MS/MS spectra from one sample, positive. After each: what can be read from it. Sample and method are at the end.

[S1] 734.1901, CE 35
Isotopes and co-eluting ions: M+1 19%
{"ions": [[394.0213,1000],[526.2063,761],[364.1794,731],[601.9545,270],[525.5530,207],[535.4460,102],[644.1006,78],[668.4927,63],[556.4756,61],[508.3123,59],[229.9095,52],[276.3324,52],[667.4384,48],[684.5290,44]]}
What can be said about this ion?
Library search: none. Ranked ion formulas (unconfirmed): C37H36NO13S+ (51% of fragment height). Eluted at 1377 s.

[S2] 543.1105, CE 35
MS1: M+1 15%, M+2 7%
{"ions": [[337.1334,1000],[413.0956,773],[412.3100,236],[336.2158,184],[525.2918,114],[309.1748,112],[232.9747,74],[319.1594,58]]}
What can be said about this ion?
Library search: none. Ranked ion formulas (unconfirmed): C22H27N2O10S2+ (65% of fragment height). Eluted at 1439 s.

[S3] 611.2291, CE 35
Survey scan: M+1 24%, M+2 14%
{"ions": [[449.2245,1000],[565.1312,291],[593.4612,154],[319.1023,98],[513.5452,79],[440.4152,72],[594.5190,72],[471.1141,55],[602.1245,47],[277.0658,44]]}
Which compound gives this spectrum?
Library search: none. Ranked ion formulas (unconfirmed): C27H40NaO14+ (48% of fragment height); C24H39N2O16+ (42% of fragment height). Eluted at 1472 s.

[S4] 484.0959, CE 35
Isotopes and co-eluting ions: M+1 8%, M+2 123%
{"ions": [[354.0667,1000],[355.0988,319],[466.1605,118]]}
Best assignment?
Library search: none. Ranked ion formulas (unconfirmed): C15H23N3O13P+ (78% of fragment height). If right, neutral C15H22N3O13P, [M+H]+. Eluted at 1477 s.

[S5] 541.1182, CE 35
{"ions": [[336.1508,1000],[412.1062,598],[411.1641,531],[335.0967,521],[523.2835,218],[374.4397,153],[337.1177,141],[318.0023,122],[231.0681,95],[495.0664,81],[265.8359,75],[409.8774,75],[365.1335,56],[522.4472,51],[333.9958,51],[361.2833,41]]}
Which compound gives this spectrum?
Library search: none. Ranked ion formulas (unconfirmed): C23H26N4NaO6S2+ (73% of fragment height). Eluted at 1570 s.

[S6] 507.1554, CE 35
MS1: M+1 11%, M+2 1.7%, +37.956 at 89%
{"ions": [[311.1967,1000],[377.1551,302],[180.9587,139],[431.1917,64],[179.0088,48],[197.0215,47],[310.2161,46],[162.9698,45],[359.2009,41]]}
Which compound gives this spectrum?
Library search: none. Ranked ion formulas (unconfirmed): C22H29N4O6P2+ (84% of fragment height). Eluted at 1576 s.

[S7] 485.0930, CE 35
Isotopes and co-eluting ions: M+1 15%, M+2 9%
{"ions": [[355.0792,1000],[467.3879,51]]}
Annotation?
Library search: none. Formula: undetermined. Eluted at 1581 s.

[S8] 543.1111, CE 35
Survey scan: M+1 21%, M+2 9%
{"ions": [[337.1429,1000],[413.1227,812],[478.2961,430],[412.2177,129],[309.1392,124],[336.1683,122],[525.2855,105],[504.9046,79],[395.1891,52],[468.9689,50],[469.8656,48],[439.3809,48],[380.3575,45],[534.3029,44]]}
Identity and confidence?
Ion formula probably C24H24NaO13+. Estimated probability 0.54. Eluted at 1608 s.

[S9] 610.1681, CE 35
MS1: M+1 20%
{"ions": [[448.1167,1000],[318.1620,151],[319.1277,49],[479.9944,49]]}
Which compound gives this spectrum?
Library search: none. Ranked ion formulas (unconfirmed): C27H33NO13P+ (74% of fragment height); C28H33ClNO12+ (74% of fragment height). Neutral losses: C6H10O5 to 448.1167. Eluted at 1616 s.

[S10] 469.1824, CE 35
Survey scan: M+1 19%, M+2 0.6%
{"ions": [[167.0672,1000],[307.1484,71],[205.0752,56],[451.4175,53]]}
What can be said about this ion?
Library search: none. Formula: undetermined. Eluted at 1702 s.

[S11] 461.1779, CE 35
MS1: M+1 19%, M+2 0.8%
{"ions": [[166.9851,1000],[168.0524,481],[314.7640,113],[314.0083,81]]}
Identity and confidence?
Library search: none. Formula: undetermined. Eluted at 1725 s.

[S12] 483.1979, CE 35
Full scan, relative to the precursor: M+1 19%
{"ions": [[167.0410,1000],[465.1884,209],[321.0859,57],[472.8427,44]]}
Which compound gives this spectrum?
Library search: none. Formula: undetermined. Neutral losses: H2O to 465.1884. Eluted at 1739 s.

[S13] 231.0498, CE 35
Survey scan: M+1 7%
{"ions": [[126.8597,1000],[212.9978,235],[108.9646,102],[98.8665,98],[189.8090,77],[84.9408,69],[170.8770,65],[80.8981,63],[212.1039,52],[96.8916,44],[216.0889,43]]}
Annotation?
Likely inorganic or metal-containing ion. Estimated probability 0.65. Eluted at 1757 s.

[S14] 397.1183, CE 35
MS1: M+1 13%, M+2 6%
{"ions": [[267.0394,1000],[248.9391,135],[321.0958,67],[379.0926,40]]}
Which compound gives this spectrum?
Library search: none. Ranked ion formulas (unconfirmed): C16H21N4O6S+ (61% of fragment height). Eluted at 1760 s.

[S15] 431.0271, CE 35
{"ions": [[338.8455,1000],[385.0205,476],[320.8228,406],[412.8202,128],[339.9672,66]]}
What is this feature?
Likely inorganic or metal-containing ion. Estimated probability 0.65. The spectrum may be mixed. Eluted at 1834 s.

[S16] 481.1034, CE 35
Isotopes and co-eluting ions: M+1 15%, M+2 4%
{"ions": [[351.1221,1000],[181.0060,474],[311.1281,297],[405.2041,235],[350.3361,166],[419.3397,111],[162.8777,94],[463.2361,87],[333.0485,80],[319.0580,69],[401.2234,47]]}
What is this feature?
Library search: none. Ranked ion formulas (unconfirmed): C22H22N2NaO7S+ (54% of fragment height). Eluted at 1874 s.

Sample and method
Listed for the study as a whole: Petroselinum crispum, blank sample
MS platform: LTQ-FT (Thermo Fisher Scientific)
Run details: tissue: root; treatment: cultivation shelf grown, 15N labeled; organism: Petroselinum crispum; cultivar: Paramount
Dataset: LC-MS analysis of parsley
